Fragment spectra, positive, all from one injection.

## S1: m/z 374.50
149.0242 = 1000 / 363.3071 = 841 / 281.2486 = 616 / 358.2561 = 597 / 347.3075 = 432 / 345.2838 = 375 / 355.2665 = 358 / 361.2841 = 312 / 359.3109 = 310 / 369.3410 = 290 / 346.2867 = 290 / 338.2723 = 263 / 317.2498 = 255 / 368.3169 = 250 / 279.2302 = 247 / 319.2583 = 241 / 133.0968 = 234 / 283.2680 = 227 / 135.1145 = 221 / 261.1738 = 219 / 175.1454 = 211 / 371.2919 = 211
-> Reads as siloxane background ion. This scan alone may not settle the call. (p = 0.93). Observed at 1377 s.

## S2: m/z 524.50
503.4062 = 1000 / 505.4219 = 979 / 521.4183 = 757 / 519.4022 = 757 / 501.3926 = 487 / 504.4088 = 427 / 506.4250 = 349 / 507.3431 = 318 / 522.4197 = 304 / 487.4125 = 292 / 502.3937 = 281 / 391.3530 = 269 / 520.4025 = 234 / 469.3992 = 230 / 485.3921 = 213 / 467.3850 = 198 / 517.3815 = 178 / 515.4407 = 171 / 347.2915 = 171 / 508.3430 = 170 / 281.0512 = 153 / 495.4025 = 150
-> Reads as siloxane background ion. This scan alone may not settle the call. (p = 0.93). Observed at 1377 s.

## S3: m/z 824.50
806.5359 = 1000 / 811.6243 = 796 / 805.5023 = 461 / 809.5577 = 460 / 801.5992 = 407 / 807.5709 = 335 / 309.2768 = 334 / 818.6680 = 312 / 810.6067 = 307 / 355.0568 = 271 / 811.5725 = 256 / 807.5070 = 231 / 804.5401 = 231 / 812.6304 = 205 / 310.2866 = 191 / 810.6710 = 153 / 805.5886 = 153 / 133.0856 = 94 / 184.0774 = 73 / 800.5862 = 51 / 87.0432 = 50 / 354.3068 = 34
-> Reads as siloxane background ion. This scan alone may not settle the call. (p = 0.93). Observed at 1377 s.

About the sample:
Source: Homo sapiens
Acquired on: TripleTOF 5600+
Clinical group: NASH without carcinoma
Material: serum
Method: SWATH positive mode
Study: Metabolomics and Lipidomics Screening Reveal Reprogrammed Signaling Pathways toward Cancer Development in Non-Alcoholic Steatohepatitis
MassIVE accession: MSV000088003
